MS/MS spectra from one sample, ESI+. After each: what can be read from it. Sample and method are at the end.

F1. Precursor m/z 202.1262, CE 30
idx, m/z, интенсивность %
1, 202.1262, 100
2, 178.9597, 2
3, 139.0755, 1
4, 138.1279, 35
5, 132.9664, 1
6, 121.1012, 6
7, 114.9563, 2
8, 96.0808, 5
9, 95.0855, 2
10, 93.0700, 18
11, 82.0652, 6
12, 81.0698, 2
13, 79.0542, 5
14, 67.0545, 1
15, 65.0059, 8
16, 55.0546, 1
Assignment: Likely 9-methanesulfinylnonanenitrile, C[S+]([O-])CCCCCCCCC#N (C10H19NOS, [M+H]+). Class: Sulfoxides. Eluted at 887 s.
Assigned peaks: m/z 202.1262 C10H20NOS+ (precursor); m/z 138.1279 C9H16N+ loss of CH4OS; m/z 121.1012 C9H13+ loss of CH7NOS; m/z 96.0808 C6H10N+ loss of C4H10OS; m/z 95.0855 C7H11+ loss of C3H9NOS; m/z 93.0700 C7H9+ loss of C3H11NOS; m/z 82.0652 C5H8N+ loss of C5H12OS; m/z 81.0698 C6H9+ loss of C4H11NOS; m/z 79.0542 C6H7+ loss of C4H13NOS; m/z 67.0545 C5H7+ loss of C5H13NOS; m/z 65.0059 CH5OS+ loss of C9H15N; m/z 55.0546 C4H7+ loss of C6H13NOS
Structure candidates for C10H19NOS [M+H]+, most likely first: 9-methanesulfinylnonanenitrile, C[S+]([O-])CCCCCCCCC#N (78%); something else (22%)

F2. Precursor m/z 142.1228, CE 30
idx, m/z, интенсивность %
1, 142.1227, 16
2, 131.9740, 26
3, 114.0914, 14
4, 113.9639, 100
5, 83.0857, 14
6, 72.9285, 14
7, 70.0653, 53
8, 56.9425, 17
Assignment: Ion formula probably C8H16NO+. May be an in-source fragment. The spectrum may be mixed. Eluted at 892 s.

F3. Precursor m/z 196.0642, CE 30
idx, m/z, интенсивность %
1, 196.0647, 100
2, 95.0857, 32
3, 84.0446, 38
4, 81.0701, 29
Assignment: Likely formula C6H13NO4S ([M+H]+, ion C6H14NO4S+). This scan alone may not settle the call. The spectrum may be mixed. Eluted at 892 s.
Assigned peaks: m/z 196.0647 C6H14NO4S+ (precursor); m/z 84.0446 C4H6NO+ loss of C2H8O3S; m/z 81.0701 C6H9+ loss of H5NO4S
Structure candidates for C6H13NO4S [M+H]+, most likely first: MES, O=S(=O)(O)CCN1CCOCC1 (10%); something else (90%)

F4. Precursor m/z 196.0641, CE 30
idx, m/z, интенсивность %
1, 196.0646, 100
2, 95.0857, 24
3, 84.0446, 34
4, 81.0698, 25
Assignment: Likely formula C6H13NO4S ([M+H]+, ion C6H14NO4S+). This scan alone may not settle the call. The spectrum may be mixed. Eluted at 888 s.
Assigned peaks: m/z 196.0646 C6H14NO4S+ (precursor); m/z 84.0446 C4H6NO+ loss of C2H8O3S; m/z 81.0698 C6H9+ loss of H5NO4S
Structure candidates for C6H13NO4S [M+H]+, most likely first: MES, O=S(=O)(O)CCN1CCOCC1 (10%); something else (90%)

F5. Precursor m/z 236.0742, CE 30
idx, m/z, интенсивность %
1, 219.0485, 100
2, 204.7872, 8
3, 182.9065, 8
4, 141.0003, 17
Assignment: Ion formula probably C12H14NO2S+. Eluted at 890 s.
Assigned peaks: m/z 219.0485 C12H11O2S+ loss of NH3; m/z 141.0003 C6H5O2S+ loss of C6H9N

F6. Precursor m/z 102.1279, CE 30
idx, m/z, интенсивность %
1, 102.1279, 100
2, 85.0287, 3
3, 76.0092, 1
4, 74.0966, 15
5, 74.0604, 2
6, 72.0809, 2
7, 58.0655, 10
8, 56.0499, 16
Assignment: Likely formula C6H15N ([M+H]+, ion C6H16N+). Class: Organonitrogen compounds. Eluted at 892 s.
Assigned peaks: m/z 102.1279 C6H16N+ (precursor); m/z 74.0966 C4H12N+ loss of C2H4; m/z 72.0809 C4H10N+ loss of C2H6; m/z 58.0655 C3H8N+ loss of C3H8
Structure candidates for C6H15N [M+H]+, most likely first: Triethylamine, CCN(CC)CC (44%); something else (56%)

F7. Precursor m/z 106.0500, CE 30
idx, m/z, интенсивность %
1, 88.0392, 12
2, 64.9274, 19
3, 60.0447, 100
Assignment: Tentatively SERINE, NC(CO)C(=O)O (C3H7NO3, [M+H]+). Class: Carboxylic acids and derivatives. Eluted at 888 s.
Assigned peaks: m/z 88.0392 C3H6NO2+ loss of H2O; m/z 60.0447 C2H6NO+ loss of CH2O2
Structure candidates for C3H7NO3 [M+H]+, most likely first: SERINE, NC(CO)C(=O)O (62%); something else (38%)

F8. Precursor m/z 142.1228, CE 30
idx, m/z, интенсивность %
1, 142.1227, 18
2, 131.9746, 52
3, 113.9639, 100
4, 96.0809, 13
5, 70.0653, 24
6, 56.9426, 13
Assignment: Ion formula probably C8H16NO+. Some main peaks are unassigned, so the spectrum may be mixed. The spectrum may be mixed. Eluted at 889 s.

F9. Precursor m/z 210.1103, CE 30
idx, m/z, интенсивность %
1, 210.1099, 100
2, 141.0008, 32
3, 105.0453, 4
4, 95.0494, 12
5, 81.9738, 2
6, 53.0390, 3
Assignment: The ion is C9H17NNaO3+. This ion alone may not settle the call. Eluted at 893 s.

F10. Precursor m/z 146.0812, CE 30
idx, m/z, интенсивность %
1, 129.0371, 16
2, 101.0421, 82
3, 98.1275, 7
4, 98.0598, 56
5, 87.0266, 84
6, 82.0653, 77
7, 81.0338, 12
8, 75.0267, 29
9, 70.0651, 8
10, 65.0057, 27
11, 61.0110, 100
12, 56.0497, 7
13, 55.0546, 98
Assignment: The ion is C6H12NO3+. The spectrum may be mixed. Eluted at 892 s.

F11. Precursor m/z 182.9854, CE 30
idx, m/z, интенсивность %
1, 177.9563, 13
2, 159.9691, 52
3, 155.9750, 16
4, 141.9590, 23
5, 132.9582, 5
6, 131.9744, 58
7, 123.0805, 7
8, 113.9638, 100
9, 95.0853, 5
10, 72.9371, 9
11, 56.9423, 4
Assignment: Reads as inorganic or metal-containing ion. Eluted at 887 s.

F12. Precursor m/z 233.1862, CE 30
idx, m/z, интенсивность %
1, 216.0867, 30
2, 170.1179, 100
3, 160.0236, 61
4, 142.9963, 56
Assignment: Ion formula probably C11H25N2O3+. Some main peaks are unassigned, so the spectrum may be mixed. Eluted at 888 s.

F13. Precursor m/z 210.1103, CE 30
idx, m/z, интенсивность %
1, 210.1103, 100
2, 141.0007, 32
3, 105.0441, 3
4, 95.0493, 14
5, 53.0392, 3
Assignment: The ion is C9H17NNaO3+. This ion alone may not settle the call. Eluted at 886 s.

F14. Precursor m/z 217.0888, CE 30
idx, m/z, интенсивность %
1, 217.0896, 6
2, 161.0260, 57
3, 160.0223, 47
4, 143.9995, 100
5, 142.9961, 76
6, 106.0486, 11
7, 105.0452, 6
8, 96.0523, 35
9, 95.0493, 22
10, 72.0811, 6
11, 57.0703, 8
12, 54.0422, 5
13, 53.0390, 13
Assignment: Reads as magnesium adduct ion (MgC4H16N3O4Na+). Eluted at 888 s.

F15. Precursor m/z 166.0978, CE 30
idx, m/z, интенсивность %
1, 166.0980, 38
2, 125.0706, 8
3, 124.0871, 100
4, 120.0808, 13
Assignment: Likely formula C8H11N3O ([M+H]+, ion C8H12N3O+). Eluted at 891 s.
Assigned peaks: m/z 166.0980 C8H12N3O+ (precursor); m/z 125.0706 C6H9N2O+ loss of C2H3N; m/z 124.0871 C6H10N3+ loss of C2H2O

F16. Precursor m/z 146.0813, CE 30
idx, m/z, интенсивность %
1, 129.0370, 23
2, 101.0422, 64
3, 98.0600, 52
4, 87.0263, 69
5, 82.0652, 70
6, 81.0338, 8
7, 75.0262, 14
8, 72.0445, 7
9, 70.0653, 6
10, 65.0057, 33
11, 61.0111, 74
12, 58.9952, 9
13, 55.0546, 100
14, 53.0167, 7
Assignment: Tentatively N-Isobutyrylglycine, CC(C)C(=O)NCC(=O)O or a related isomer (C6H11NO3, [M+H]+). The spectrum may be mixed. Eluted at 889 s.

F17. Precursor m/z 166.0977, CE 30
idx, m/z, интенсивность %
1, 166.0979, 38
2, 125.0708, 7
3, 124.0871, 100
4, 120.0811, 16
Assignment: Likely formula C8H11N3O ([M+H]+, ion C8H12N3O+). Eluted at 888 s.
Assigned peaks: m/z 166.0979 C8H12N3O+ (precursor); m/z 125.0708 C6H9N2O+ loss of C2H3N; m/z 124.0871 C6H10N3+ loss of C2H2O

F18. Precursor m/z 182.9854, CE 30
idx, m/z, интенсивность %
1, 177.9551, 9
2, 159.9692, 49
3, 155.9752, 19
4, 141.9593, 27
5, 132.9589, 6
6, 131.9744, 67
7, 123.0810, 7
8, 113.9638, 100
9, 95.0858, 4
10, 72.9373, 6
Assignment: Reads as inorganic or metal-containing ion. Eluted at 890 s.

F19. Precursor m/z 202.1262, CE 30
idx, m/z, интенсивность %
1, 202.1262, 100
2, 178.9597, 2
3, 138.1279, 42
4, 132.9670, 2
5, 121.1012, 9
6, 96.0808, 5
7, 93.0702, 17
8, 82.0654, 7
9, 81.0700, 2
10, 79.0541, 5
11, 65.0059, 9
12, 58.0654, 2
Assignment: Likely 9-methanesulfinylnonanenitrile, C[S+]([O-])CCCCCCCCC#N (C10H19NOS, [M+H]+). Class: Sulfoxides. Eluted at 894 s.
Assigned peaks: m/z 202.1262 C10H20NOS+ (precursor); m/z 138.1279 C9H16N+ loss of CH4OS; m/z 121.1012 C9H13+ loss of CH7NOS; m/z 96.0808 C6H10N+ loss of C4H10OS; m/z 93.0702 C7H9+ loss of C3H11NOS; m/z 82.0654 C5H8N+ loss of C5H12OS; m/z 81.0700 C6H9+ loss of C4H11NOS; m/z 79.0541 C6H7+ loss of C4H13NOS; m/z 65.0059 CH5OS+ loss of C9H15N; m/z 58.0654 C3H8N+ loss of C7H12OS
Structure candidates for C10H19NOS [M+H]+, most likely first: 9-methanesulfinylnonanenitrile, C[S+]([O-])CCCCCCCCC#N (78%); something else (22%)

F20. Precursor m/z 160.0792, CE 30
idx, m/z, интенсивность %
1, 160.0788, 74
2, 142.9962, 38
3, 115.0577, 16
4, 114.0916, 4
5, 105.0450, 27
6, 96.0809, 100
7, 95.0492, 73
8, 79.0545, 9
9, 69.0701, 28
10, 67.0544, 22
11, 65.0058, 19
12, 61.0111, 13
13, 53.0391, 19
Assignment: Tentatively 6-methylsulfinylhexanenitrile, C[S+]([O-])CCCCCC#N (C7H13NOS, [M+H]+). Eluted at 889 s.
Assigned peaks: m/z 160.0788 C7H14NOS+ (precursor); m/z 115.0577 C6H11S+ loss of CH3NO; m/z 114.0916 C6H12NO+ loss of CH2S; m/z 96.0809 C6H10N+ loss of CH4OS; m/z 95.0492 C6H7O+ loss of CH7NS; m/z 79.0545 C6H7+ loss of CH7NOS; m/z 69.0701 C5H9+ loss of C2H5NOS; m/z 67.0544 C5H7+ loss of C2H7NOS; m/z 65.0058 CH5OS+ loss of C6H9N; m/z 61.0111 C2H5S+ loss of C5H9NO; m/z 53.0391 C4H5+ loss of C3H9NOS
Structure candidates for C7H13NOS [M+H]+, most likely first: 6-methylsulfinylhexanenitrile, C[S+]([O-])CCCCCC#N (52%); 6-(methylthio)hexanenitrile oxide, CSCCCCCC#[N+][O-] (7%); something else (41%)

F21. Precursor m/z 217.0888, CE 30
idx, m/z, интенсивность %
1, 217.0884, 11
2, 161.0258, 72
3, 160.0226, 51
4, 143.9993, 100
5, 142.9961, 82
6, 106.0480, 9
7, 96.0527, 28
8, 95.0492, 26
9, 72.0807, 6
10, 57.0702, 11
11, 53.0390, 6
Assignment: Reads as magnesium adduct ion (MgC4H16N3O4Na+). Eluted at 891 s.

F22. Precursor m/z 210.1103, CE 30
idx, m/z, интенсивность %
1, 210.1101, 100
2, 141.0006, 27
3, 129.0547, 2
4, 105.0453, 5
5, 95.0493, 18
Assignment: The ion is C9H17NNaO3+. This ion alone may not settle the call. Eluted at 890 s.

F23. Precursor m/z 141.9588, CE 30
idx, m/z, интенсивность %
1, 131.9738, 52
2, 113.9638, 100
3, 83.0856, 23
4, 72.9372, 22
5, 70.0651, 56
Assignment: Reads as inorganic or metal-containing ion. The spectrum may be mixed. Eluted at 890 s.

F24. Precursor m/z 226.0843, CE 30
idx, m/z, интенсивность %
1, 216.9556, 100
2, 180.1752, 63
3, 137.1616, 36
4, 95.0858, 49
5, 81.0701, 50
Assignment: The ion is C9H17KNO3+. This ion alone may not settle the call. Eluted at 891 s.

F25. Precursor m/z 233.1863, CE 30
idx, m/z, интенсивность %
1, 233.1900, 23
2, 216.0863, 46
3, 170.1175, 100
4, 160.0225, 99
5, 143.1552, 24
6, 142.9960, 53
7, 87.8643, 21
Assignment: Ion formula probably C11H25N2O3+. Some main peaks are unassigned, so the spectrum may be mixed. Eluted at 892 s.

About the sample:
Organism or sample type: Arabidopsis thaliana
Instrument: Thermo Q Exactive HF hybrid Orbitrap
Material: plant tissue
Method: HILIC amide, positive mode
Title: Arabidopsis Nit1 knockout metabolomics
